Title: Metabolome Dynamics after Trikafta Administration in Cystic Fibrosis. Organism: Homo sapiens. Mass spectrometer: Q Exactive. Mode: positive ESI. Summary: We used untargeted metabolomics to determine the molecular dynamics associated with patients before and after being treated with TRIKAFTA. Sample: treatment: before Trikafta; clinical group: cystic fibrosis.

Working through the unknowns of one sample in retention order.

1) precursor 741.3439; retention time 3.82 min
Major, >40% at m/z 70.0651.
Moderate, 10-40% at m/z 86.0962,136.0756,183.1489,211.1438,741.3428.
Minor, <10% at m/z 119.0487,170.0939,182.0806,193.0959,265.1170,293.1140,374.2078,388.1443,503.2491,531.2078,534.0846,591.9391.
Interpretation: Best ion formula, uncertain: C34H50N6NaO11+. This ion alone may not settle the call.

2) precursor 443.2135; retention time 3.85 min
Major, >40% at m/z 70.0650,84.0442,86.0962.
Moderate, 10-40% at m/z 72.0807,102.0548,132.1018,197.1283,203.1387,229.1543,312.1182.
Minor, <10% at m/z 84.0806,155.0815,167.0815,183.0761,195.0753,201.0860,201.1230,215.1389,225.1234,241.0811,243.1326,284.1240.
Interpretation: Main product ions: 86.0962 C5H12N+, 84.0442 C4H6NO+. Likely formula C19H30N4O8 ([M+H]+, ion C19H31N4O8+). Class: Polypeptides.

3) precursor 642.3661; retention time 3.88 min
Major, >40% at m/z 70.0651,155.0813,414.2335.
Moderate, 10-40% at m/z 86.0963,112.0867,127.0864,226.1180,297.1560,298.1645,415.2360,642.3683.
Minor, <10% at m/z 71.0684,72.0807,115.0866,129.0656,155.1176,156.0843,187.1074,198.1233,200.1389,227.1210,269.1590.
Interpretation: Likely formula C28H48N8O9 ([M+H]+, ion C28H49N8O9+). What was isolated is the M+1 isotope of that ion.

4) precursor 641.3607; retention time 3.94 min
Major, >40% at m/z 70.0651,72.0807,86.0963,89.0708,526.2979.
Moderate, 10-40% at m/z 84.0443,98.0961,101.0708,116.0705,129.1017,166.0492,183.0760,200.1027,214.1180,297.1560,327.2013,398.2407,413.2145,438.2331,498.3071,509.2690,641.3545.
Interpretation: Likely formula C28H48N8O9 ([M+H]+, ion C28H49N8O9+). A better scan would help confirm this.

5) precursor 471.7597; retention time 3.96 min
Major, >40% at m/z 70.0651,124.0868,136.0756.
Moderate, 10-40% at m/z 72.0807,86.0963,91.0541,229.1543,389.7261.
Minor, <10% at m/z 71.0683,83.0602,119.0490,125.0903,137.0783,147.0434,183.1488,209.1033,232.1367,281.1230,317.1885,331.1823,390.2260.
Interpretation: Fragments with one fitting formula: 91.0541 C7H7+, 86.0963 C5H12N+, 72.0807 C4H10N+, 70.0651 C4H8N+. Formula: undetermined. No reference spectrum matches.

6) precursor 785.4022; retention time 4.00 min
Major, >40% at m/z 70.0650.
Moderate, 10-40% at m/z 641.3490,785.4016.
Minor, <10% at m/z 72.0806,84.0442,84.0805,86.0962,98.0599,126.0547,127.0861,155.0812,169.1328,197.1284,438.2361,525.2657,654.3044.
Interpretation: Fragments with one fitting formula: 72.0806 C4H10N+, 70.0650 C4H8N+. Formula: undetermined. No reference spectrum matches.

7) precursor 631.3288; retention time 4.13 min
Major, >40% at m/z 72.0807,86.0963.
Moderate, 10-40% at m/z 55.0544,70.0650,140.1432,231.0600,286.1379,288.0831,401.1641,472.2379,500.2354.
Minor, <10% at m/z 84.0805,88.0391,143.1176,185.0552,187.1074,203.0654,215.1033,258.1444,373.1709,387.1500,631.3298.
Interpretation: Fragments with one fitting formula: 140.1432 C9H18N+, 88.0391 C3H6NO2+, 86.0963 C5H12N+, 84.0805 C5H10N+, 72.0807 C4H10N+, 70.0650 C4H8N+, 55.0544 C4H7+. Formula: undetermined. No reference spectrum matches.

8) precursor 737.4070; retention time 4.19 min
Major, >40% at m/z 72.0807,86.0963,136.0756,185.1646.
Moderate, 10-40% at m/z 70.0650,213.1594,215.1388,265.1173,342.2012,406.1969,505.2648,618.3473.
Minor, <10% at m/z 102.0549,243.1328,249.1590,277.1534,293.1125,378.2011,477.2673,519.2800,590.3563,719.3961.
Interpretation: Likely formula C35H56N6O11 ([M+H]+, ion C35H57N6O11+).
